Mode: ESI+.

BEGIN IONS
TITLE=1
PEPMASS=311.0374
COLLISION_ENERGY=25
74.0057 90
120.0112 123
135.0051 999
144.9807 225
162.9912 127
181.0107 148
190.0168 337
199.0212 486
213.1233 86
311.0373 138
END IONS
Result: Precursor loses C6H8O6 to 135.0051. Formula candidates: C9H15N2O6S2+, score 0.14. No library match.

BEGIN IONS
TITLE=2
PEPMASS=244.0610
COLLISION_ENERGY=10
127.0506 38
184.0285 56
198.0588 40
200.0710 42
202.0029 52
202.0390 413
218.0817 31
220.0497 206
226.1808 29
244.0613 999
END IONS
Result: Likely metal adduct ion. (p = 0.65).

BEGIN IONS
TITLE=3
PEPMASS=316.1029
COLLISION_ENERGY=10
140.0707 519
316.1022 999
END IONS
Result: Likely formula C13H17NO8 ([M+H]+, ion C13H18NO8+). A better scan would help confirm this. (p = 0.74).
Annotated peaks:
  m/z 140.0707 C7H10NO2+
  m/z 316.1022 precursor
Chance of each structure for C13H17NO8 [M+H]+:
  Cc1c(OC2OC(C(=O)O)C(O)C(O)C2O)c(=O)ccn1C, p=36%
  COc1cc(N)ccc1OC1OC(C(=O)O)C(O)C(O)C1O, p=3%
  not listed, p=61%

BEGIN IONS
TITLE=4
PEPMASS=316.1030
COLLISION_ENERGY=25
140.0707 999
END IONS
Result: Tentative composition C13H18NO8+. (p = 0.66).
Annotated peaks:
  m/z 140.0707 C7H10NO2+
Chance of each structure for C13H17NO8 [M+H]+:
  Cc1c(OC2OC(C(=O)O)C(O)C(O)C2O)c(=O)ccn1C, p=37%
  not listed, p=63%

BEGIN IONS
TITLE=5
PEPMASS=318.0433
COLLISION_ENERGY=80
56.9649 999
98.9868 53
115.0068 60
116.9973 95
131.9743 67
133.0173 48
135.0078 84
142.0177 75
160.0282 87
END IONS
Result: Probably not a sample metabolite as such: calcium adduct ion, CaC9H16N3O5S+. (p = 0.51).

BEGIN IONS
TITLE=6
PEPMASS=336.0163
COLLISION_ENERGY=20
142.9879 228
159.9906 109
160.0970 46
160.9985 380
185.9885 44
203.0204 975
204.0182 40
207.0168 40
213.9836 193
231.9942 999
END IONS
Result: Formula: undetermined. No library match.

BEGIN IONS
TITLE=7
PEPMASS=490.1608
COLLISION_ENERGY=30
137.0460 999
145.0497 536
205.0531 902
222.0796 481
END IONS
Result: By mass alone: 145.0497 C6H9O4+, 137.0460 C5H5N4O+. Formula: undetermined. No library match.

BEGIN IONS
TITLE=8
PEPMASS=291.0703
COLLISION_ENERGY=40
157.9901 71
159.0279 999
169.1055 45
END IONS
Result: [M+Na]+ of C10H12N4O5, probably Inosine, O=c1nc[nH]c2c1ncn2C1OC(CO)C(O)C1O. Class: Purine nucleosides. (p = 0.72).
Annotated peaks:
  m/z 159.0279 C5H4N4NaO+
Chance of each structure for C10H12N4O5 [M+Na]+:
  Inosine, O=c1nc[nH]c2c1ncn2C1OC(CO)C(O)C1O, p=72%
  Allopurinol riboside, OCC1OC(n2ncc3c(O)ncnc32)C(O)C1O, p=6%
  not listed, p=22%

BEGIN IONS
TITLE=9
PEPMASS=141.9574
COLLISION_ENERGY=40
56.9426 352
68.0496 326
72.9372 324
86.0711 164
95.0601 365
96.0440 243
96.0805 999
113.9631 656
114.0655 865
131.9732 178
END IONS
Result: Precursor loses CO to 113.9631. Formula: undetermined. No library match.

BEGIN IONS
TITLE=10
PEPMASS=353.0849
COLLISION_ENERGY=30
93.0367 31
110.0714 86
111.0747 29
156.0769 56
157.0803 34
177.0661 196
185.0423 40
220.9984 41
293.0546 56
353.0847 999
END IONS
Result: By mass alone: 156.0769 C6H10N3O2+, 110.0714 C5H8N3+. Commonly read as 110.0714 (histidine immonium), though other structures fit. Formula: undetermined. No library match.

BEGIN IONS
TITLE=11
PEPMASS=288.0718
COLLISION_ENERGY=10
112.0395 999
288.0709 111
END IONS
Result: Likely formula C11H13NO8 ([M+H]+, ion C11H14NO8+). (p = 0.78).
Annotated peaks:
  m/z 112.0395 C5H6NO2+
  m/z 288.0709 precursor

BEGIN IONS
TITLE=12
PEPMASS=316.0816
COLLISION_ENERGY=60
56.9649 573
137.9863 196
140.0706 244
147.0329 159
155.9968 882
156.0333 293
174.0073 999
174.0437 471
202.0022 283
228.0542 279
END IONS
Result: Formula: undetermined. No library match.

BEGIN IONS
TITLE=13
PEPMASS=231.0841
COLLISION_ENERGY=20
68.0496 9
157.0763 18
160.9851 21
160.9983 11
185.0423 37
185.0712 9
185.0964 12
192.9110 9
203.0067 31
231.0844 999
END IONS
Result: Precursor loses C2H6O to 185.0423. By mass alone: 157.0763 C10H9N2+, 68.0496 C4H6N+. Formula: undetermined. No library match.

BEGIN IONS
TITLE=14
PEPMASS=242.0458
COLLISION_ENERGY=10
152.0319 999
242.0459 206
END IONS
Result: Likely formula C8H13NO4S ([M+Na]+, ion C8H13NNaO4S+). A better scan would help confirm this. (p = 0.85).
Annotated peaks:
  m/z 152.0319 C5H7NNaO3+
  m/z 242.0459 precursor

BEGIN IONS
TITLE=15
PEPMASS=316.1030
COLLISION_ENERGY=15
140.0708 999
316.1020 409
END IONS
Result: Tentative composition C13H18NO8+. (p = 0.66).
Annotated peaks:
  m/z 140.0708 C7H10NO2+
  m/z 316.1020 precursor
Chance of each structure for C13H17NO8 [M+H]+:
  Cc1c(OC2OC(C(=O)O)C(O)C(O)C2O)c(=O)ccn1C, p=37%
  not listed, p=63%

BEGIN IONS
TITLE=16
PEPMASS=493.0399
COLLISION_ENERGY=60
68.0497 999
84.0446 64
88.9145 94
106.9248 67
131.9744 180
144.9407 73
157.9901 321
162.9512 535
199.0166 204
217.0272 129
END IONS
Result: By mass alone: 84.0446 C4H6NO+, 68.0497 C4H6N+. Formula: undetermined. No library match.

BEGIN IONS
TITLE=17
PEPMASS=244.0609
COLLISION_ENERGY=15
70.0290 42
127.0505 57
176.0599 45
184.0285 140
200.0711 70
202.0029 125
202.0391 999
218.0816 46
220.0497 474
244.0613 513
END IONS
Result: Likely metal adduct ion. (p = 0.65).

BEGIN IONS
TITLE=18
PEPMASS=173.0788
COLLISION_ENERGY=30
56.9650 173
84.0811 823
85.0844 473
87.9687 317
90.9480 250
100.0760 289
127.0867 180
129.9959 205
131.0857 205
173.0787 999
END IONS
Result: By mass alone: 127.0867 C6H11N2O+, 100.0760 C5H10NO+. Formula: undetermined. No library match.

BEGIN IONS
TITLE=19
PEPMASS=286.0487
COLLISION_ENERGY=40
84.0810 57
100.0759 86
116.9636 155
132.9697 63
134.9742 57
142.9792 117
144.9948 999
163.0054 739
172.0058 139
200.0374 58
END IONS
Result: Probably not a sample metabolite as such: iron adduct ion, FeC9H16N3O4+. (p = 0.79).

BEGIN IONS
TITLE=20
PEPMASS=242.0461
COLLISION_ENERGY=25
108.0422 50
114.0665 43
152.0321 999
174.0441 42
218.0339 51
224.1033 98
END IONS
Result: Likely formula C8H13NO4S ([M+Na]+, ion C8H13NNaO4S+). Class: Carboxylic acids and derivatives. (p = 0.89).
Annotated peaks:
  m/z 108.0422 C4H7NNaO+
  m/z 152.0321 C5H7NNaO3+

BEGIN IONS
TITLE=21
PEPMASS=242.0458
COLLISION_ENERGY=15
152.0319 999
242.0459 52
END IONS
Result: Likely formula C8H13NO4S ([M+Na]+, ion C8H13NNaO4S+). Class: Carboxylic acids and derivatives. A better scan would help confirm this. (p = 0.85).
Annotated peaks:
  m/z 152.0319 C5H7NNaO3+
  m/z 242.0459 precursor

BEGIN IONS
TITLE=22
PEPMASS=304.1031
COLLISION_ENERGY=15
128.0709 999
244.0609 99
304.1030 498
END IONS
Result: Tentative composition C12H18NO8+. (p = 0.60).
Annotated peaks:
  m/z 128.0709 C6H10NO2+
  m/z 304.1030 precursor

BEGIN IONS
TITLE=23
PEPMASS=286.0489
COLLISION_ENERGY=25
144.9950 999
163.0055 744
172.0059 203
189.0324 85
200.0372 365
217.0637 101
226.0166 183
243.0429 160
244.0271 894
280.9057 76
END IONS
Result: Probably not a sample metabolite as such: iron adduct ion, FeC9H16N3O4+. (p = 0.79).

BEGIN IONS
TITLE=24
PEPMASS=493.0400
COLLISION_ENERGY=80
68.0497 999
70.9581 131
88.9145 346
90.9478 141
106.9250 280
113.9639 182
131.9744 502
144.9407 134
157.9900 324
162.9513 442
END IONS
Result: By mass alone: 68.0497 C4H6N+. Formula: undetermined. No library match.

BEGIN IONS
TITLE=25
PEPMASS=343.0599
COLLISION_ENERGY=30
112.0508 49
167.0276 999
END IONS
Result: Likely formula C13H14N2O7S ([M+H]+, ion C13H15N2O7S+). Class: Organooxygen compounds. (p = 0.75).
Annotated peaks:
  m/z 167.0276 C7H7N2OS+

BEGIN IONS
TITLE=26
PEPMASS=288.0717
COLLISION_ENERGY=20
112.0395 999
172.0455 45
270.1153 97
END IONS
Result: Likely formula C11H13NO8 ([M+H]+, ion C11H14NO8+). (p = 0.78).
Annotated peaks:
  m/z 112.0395 C5H6NO2+
  m/z 172.0455 C3H10NO7+

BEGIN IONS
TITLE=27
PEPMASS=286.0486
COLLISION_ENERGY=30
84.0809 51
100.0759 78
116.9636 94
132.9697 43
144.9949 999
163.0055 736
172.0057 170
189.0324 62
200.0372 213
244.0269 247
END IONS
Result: Probably not a sample metabolite as such: iron adduct ion, FeC9H16N3O4+. (p = 0.79).

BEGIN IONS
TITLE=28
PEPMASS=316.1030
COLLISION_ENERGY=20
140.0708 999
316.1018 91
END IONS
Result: Tentative composition C13H18NO8+. (p = 0.66).
Annotated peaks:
  m/z 140.0708 C7H10NO2+
  m/z 316.1018 precursor
Chance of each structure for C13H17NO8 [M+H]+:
  Cc1c(OC2OC(C(=O)O)C(O)C(O)C2O)c(=O)ccn1C, p=37%
  not listed, p=63%

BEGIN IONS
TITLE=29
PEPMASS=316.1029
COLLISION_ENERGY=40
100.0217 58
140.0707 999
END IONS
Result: Tentative composition C13H18NO8+. (p = 0.56).
Annotated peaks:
  m/z 140.0707 C7H10NO2+
Chance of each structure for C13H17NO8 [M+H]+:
  Cc1c(OC2OC(C(=O)O)C(O)C(O)C2O)c(=O)ccn1C, p=38%
  not listed, p=62%

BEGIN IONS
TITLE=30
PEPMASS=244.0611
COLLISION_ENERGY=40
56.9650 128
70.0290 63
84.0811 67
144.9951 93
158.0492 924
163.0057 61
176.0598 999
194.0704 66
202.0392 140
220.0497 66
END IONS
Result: By mass alone: 70.0290 C3H4NO+. Formula: undetermined. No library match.

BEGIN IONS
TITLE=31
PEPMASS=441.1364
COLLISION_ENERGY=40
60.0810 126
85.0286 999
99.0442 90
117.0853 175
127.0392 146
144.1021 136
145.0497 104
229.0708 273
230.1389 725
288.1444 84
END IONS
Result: By mass alone: 145.0497 C6H9O4+, 144.1021 C7H14NO2+, 127.0392 C6H7O3+, 99.0442 C5H7O2+, 85.0286 C4H5O2+, 60.0810 C3H10N+. Commonly read as 85.0286 (the acylcarnitine marker), though other structures fit. Formula candidates: C15H25N2O13+, score 0.20; C16H29N2O8S2+, score 0.15. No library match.

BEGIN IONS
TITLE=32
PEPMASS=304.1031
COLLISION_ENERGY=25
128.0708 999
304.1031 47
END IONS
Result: Tentative composition C12H18NO8+. (p = 0.60).
Annotated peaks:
  m/z 128.0708 C6H10NO2+
  m/z 304.1031 precursor

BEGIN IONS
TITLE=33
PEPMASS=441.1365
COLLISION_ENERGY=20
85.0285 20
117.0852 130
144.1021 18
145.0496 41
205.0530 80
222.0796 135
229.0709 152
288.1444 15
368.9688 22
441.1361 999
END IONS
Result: By mass alone: 145.0496 C6H9O4+, 144.1021 C7H14NO2+, 85.0285 C4H5O2+. Formula: undetermined. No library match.

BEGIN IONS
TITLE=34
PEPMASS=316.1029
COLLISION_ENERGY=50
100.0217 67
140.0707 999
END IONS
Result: Likely formula C13H17NO8 ([M+H]+, ion C13H18NO8+). (p = 0.80).
Annotated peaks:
  m/z 140.0707 C7H10NO2+
Chance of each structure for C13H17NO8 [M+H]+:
  Cc1c(OC2OC(C(=O)O)C(O)C(O)C2O)c(=O)ccn1C, p=45%
  COc1cc(N)ccc1OC1OC(C(=O)O)C(O)C(O)C1O, p=3%
  not listed, p=52%

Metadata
Species named by the depositors: Homo sapiens
Study: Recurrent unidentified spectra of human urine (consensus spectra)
